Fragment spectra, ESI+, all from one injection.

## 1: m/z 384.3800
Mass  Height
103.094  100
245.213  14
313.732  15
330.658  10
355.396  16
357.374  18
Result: Tentative composition C24H50NO2+. This scan alone may not settle the call. Some main peaks are unassigned, so the spectrum may be mixed. RT 40.7 min.

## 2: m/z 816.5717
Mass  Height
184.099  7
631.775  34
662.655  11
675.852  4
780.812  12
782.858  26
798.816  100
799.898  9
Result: Tentative composition C44H83NO10P+. This scan alone may not settle the call. Some main peaks are unassigned, so the spectrum may be mixed. RT 41.0 min.

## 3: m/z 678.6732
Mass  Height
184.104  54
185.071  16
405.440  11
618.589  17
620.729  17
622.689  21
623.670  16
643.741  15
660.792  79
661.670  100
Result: Tentatively the lipid Cer 44:1;O2 (C44H87NO3, [M+H]+). RT 41.0 min.

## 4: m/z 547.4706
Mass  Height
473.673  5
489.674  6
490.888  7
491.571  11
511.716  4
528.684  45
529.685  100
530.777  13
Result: Ion formula C35H63O4+; adduct and structure open. This scan alone may not settle the call. Some main peaks are unassigned, so the spectrum may be mixed. RT 41.0 min.

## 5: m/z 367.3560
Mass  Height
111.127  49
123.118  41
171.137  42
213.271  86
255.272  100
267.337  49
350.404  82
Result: Ion C24H47O2+, likely [M+H]+ of C24H46O2; structure open. Some main peaks are unassigned, so the spectrum may be mixed. RT 41.0 min.

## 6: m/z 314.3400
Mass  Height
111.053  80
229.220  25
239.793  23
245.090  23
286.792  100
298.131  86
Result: Tentative composition C20H44NO+. This scan alone may not settle the call. Some main peaks are unassigned, so the spectrum may be mixed. RT 41.1 min.

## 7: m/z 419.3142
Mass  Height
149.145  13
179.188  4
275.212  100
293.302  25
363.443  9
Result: Ion formula C26H43O4+; adduct and structure open. This scan alone may not settle the call. Some main peaks are unassigned, so the spectrum may be mixed. RT 41.1 min.

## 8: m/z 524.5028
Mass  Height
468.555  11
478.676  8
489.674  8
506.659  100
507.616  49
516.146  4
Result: Tentative composition C33H66NO3+. This scan alone may not settle the call. RT 41.2 min.

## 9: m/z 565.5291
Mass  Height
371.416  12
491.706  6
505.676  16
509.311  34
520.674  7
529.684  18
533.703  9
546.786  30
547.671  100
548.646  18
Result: Tentative composition C35H69N2O3+. This ion alone may not settle the call. RT 41.2 min.

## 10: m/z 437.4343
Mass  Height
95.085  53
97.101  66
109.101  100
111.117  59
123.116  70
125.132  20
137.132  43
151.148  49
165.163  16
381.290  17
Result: Ion C29H57O2+, likely [M+H]+ of C29H56O2; structure open. Confidence 0.86. RT 41.2 min.
Peaks:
- 95.085 C7H11+
- 97.101 C7H13+
- 109.101 C8H13+
- 111.117 C8H15+
- 123.116 C9H15+
- 125.132 C9H17+
- 137.132 C10H17+
- 151.148 C11H19+
- 165.163 C12H21+

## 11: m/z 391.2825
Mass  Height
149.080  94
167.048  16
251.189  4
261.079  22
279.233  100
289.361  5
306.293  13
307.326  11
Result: Tentative composition C24H39O4+. This scan alone may not settle the call. Confidence 0.81. RT 41.3 min.
Peaks:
- 149.080 C6H13O4+
- 167.048 C12H7O+
- 279.233 C18H31O2+

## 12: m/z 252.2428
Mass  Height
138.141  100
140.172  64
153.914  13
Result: Ion formula C15H30N3+; adduct and structure open. This scan alone may not settle the call. RT 41.5 min.

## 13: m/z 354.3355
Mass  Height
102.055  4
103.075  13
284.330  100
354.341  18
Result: Ion C22H44NO2+, likely [M+H]+ of C22H43NO2; structure open. Confidence 0.73. RT 41.5 min.
Peaks:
- 102.055 C4H8NO2+
- 103.075 C5H11O2+
- 284.330 C19H42N+ loss of C3H2O2

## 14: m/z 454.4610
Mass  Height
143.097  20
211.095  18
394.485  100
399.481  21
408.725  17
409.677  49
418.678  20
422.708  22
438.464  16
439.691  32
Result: Tentative composition C29H60NO2+. This ion alone may not settle the call. Some main peaks are unassigned, so the spectrum may be mixed. RT 41.5 min.

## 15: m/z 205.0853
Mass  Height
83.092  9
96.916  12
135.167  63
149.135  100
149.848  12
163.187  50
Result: Tentative composition C12H13O3+. This scan alone may not settle the call. Some main peaks are unassigned, so the spectrum may be mixed. RT 41.5 min.

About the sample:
Source: Homo sapiens
Instrument: LTQ Orbitrap Velos
Preparation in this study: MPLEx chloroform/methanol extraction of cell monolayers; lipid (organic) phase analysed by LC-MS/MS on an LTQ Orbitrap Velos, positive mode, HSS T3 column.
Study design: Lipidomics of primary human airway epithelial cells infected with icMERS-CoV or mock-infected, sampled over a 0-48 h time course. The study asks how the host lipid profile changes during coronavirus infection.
Time: 24 h
Material: primary human airway epithelial cells
Treatment: icMERS-CoV infection
Method: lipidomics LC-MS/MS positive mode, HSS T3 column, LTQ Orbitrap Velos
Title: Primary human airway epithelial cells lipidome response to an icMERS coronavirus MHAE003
